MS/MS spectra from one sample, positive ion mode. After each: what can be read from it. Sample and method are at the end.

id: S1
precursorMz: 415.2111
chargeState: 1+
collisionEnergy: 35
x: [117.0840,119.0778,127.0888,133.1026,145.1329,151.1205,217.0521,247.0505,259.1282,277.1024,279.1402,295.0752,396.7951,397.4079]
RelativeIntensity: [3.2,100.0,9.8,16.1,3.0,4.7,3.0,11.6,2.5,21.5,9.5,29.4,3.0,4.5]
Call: Best ion formula, uncertain: C24H31O6+. This ion alone may not settle the call. Much of the strong signal is not assigned to this ion. Retention 40.6 min.

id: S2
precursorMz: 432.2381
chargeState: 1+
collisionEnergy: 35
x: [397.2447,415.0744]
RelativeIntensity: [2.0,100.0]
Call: Best ion formula, uncertain: C24H34NO6+. This scan alone may not settle the call. Much of the strong signal is not assigned to this ion. Retention 40.6 min.

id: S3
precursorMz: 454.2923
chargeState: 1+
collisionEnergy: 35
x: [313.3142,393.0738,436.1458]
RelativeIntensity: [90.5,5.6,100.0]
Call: Best ion formula, uncertain: C21H45NO7P+. This scan alone may not settle the call. Much of the strong signal is not assigned to this ion. Retention 41.3 min.

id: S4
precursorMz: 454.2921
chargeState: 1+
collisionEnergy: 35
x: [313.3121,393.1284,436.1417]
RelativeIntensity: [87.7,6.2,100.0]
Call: Best ion formula, uncertain: C21H45NO7P+. This scan alone may not settle the call. Much of the strong signal is not assigned to this ion. Retention 41.3 min.

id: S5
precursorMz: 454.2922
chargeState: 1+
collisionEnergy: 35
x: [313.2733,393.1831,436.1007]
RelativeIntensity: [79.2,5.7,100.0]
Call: Best ion formula, uncertain: C21H45NO7P+. Much of the strong signal is not assigned to this ion. Retention 41.3 min.

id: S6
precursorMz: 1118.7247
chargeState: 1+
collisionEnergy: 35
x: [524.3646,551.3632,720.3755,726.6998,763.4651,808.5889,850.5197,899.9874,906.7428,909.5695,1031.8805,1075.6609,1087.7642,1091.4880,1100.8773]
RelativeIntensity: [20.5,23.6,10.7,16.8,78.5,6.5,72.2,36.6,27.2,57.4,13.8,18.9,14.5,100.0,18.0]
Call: Best ion formula, uncertain: C60H96N9O11+. This ion alone may not settle the call. Retention 41.4 min.

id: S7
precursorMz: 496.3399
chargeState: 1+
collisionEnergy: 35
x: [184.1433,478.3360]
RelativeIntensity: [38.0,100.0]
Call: Best ion formula, uncertain: C24H51NO7P+. This scan alone may not settle the call. Retention 41.8 min.

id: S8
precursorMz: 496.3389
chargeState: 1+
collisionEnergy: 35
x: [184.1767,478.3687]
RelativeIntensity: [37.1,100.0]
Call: Best ion formula, uncertain: C24H51NO7P+. This scan alone may not settle the call. Much of the strong signal is not assigned to this ion. Retention 41.8 min.

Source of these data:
Source given for the study: Brassica oleracea var. capitata
Acquired on: LTQ-FT (Thermo Fisher Scientific)
Run details: cultivar: T-767; organism: Brassica oleracea var. capitata; tissue: leaf
Title: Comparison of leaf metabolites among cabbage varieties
